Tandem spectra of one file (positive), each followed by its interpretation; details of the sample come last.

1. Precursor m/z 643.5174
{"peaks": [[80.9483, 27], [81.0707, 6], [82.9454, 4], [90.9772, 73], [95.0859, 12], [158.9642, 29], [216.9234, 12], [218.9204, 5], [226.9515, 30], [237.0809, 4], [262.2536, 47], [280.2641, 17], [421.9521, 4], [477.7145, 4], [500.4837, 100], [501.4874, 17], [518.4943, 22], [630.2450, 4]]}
[M+H]+ of C36H71N2O5P; a weak lead is CCCCCCCCCC=CCCC=CC(O)C(COP(=O)(O)CCN)NC(=O)CCCCCCCCCCCCCCC or something close to it. Confidence 0.50. Observed at 4505 s.
Possible structures for C36H71N2O5P [M+H]+ (probability): CCCCCCCCCC=CCCC=CC(O)C(COP(=O)(O)CCN)NC(=O)CCCCCCCCCCCCCCC 0.16; something else 0.84

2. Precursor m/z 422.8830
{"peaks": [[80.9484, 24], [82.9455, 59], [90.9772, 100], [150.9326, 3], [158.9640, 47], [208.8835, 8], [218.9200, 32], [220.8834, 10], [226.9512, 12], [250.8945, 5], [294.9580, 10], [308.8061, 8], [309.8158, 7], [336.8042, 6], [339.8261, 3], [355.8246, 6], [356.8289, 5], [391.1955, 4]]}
Reads as inorganic or metal-containing ion. Confidence 0.80. Observed at 4507 s.

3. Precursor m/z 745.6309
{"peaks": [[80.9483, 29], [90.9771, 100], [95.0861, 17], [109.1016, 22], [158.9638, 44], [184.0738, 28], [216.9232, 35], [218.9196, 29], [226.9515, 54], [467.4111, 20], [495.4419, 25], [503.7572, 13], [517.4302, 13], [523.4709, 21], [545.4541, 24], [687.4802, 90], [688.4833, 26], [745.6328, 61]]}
Composition C45H86NaO6+; not identified further. Much of the strong signal is not assigned to this ion. Observed at 4507 s.

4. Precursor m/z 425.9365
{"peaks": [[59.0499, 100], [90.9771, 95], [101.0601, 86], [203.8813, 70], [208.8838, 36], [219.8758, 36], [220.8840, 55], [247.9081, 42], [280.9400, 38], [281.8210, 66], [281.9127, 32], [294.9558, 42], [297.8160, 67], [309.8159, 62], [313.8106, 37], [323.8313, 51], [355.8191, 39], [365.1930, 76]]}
Reads as inorganic or metal-containing ion. Confidence 0.80. Observed at 4509 s.

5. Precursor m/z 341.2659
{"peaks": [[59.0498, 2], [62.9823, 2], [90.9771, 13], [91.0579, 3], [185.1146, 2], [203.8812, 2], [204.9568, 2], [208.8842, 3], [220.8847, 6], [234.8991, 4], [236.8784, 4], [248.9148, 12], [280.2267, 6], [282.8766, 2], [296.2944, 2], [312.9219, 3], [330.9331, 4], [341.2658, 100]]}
Low-mass fragments fit 59.0498 C3H7O+. Observed at 4520 s.

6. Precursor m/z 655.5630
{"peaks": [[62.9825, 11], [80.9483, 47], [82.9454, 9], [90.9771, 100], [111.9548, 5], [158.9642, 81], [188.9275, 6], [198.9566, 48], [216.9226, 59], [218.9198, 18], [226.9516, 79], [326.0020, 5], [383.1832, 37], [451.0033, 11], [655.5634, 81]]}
Reads as inorganic or metal-containing ion. Confidence 0.80. Observed at 4522 s.

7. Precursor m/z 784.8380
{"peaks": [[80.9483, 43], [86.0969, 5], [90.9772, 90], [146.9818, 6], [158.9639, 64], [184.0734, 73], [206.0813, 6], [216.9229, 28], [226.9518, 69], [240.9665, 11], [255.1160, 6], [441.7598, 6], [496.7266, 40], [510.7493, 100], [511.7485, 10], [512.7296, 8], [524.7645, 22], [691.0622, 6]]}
Low-mass fragments fit 86.0969 C5H12N+. Observed at 4523 s.

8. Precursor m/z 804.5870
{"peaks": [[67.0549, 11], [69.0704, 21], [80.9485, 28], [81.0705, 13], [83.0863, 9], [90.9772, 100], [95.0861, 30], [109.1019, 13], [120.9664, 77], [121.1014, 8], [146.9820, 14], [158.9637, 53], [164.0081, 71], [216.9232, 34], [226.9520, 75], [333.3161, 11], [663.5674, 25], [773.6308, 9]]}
Best ion formula, uncertain: C45H84NNaO7P+. Much of the strong signal is not assigned to this ion. Observed at 4524 s.

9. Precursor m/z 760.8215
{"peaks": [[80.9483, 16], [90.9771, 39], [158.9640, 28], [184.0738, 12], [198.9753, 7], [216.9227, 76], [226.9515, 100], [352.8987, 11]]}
Likely salt cluster ion: C10H10O20ClNa12+. Confidence 0.74. Observed at 4525 s.

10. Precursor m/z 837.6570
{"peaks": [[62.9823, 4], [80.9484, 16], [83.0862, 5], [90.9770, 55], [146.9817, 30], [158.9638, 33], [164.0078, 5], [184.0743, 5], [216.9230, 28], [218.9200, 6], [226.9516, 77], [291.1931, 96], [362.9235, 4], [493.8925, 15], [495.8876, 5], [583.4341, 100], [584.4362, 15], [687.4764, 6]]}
Best ion formula, uncertain: C51H90NaO7+. Observed at 4528 s.

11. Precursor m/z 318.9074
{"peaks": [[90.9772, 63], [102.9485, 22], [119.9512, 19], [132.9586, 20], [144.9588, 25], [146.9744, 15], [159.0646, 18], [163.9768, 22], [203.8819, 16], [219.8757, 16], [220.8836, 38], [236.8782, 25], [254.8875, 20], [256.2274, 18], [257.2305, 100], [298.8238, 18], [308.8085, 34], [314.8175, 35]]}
Reads as inorganic or metal-containing ion. Confidence 0.80. Observed at 4547 s.

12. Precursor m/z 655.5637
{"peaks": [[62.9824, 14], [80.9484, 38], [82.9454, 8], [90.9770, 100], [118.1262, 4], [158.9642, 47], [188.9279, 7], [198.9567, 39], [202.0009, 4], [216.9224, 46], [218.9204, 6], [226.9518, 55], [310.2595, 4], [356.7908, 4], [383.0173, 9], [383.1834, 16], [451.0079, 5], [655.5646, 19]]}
Reads as inorganic or metal-containing ion. Confidence 0.80. Observed at 4555 s.

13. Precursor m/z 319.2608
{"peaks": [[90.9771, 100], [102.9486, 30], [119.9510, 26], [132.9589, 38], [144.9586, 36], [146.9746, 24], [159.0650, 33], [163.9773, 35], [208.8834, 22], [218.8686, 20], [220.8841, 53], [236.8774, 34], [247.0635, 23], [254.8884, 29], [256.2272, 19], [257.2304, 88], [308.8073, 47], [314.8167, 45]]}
Not annotated. Observed at 4556 s.

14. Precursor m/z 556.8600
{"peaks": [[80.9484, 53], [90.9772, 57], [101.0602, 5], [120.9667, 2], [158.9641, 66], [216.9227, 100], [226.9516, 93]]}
Reads as inorganic or metal-containing ion. Confidence 0.80. Observed at 4560 s.

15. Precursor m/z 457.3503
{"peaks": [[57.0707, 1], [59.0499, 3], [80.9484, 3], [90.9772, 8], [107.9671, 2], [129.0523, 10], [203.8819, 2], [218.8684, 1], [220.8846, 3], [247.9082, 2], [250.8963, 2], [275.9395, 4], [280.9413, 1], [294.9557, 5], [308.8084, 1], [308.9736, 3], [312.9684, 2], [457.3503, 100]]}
Low-mass fragments fit 59.0499 C3H7O+. Observed at 4573 s.

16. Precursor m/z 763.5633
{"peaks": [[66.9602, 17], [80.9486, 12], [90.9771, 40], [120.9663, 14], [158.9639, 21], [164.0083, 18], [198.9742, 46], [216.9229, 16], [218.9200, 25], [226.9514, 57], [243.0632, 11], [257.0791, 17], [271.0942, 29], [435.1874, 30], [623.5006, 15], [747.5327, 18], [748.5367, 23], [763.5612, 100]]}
No confident match or formula. Observed at 4580 s.

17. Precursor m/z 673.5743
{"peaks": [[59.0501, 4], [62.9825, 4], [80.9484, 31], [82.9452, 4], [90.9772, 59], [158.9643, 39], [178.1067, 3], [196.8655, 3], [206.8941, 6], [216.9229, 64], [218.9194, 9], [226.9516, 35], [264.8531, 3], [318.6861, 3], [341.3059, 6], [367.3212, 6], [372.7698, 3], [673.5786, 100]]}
Reads as inorganic or metal-containing ion. Confidence 0.80. Observed at 4592 s.

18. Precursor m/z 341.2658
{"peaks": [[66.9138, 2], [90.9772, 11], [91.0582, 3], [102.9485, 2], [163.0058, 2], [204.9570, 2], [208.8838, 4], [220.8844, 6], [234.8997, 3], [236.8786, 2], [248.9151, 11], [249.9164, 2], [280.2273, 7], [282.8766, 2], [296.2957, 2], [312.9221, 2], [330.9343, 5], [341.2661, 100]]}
No confident match or formula. Observed at 4593 s.

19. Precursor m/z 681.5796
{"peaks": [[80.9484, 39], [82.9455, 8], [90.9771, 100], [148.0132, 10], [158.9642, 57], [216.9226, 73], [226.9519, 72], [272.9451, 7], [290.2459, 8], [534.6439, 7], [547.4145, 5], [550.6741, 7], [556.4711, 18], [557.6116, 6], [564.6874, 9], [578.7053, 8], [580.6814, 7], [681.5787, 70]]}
Reads as inorganic or metal-containing ion. Confidence 0.80. Observed at 4599 s.

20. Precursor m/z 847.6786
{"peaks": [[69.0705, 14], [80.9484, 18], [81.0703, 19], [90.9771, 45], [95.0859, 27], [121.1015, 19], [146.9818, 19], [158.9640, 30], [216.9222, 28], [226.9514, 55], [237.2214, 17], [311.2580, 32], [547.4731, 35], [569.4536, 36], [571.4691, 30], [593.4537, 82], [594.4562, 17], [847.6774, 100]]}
Best ion formula, uncertain: C53H92NaO6+. Observed at 4606 s.

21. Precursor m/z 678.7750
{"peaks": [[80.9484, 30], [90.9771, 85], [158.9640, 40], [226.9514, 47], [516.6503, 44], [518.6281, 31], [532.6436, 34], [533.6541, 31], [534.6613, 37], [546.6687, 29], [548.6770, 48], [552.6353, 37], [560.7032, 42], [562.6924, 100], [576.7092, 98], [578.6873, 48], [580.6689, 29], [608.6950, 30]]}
Reads as inorganic or metal-containing ion. Confidence 0.80. Observed at 4632 s.

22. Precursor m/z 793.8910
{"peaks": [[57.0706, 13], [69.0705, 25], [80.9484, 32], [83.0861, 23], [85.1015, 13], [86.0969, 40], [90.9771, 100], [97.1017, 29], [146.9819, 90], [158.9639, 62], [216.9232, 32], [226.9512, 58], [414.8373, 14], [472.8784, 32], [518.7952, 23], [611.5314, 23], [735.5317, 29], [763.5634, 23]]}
Low-mass fragments fit 97.1017 C7H13+, 86.0969 C5H12N+, 83.0861 C6H11+, 69.0705 C5H9+, 57.0706 C4H9+. Possible markers: 86.0969 (leucine or isoleucine immonium). Observed at 4633 s.

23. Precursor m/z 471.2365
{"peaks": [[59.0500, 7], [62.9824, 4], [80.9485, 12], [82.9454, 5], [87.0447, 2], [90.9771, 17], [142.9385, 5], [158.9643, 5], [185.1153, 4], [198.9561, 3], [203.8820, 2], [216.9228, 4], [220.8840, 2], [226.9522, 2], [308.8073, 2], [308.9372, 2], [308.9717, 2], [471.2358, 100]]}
Low-mass fragments fit 87.0447 C4H7O2+. Observed at 4638 s.

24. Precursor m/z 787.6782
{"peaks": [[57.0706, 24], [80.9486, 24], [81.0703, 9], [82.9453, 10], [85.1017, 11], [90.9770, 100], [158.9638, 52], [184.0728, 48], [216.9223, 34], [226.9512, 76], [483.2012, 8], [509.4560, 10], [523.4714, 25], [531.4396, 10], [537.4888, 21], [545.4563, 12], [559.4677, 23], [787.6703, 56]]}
Low-mass fragments fit 85.1017 C6H13+, 81.0703 C6H9+, 57.0706 C4H9+. Observed at 4641 s.

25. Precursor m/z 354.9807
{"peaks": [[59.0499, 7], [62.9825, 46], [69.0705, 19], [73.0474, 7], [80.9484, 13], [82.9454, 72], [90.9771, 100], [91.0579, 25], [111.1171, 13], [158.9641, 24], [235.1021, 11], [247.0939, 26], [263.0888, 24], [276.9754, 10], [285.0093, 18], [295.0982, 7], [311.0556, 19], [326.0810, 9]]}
Low-mass fragments fit 111.1171 C8H15+, 69.0705 C5H9+, 59.0499 C3H7O+. Observed at 4642 s.

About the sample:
Sample origin: Bathymodiolus azoricus
MS platform: Q Exactive
Preparation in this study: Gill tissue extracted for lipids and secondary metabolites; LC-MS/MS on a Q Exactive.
Material: gill tissue
Study: Bathymodiolus comp
Repository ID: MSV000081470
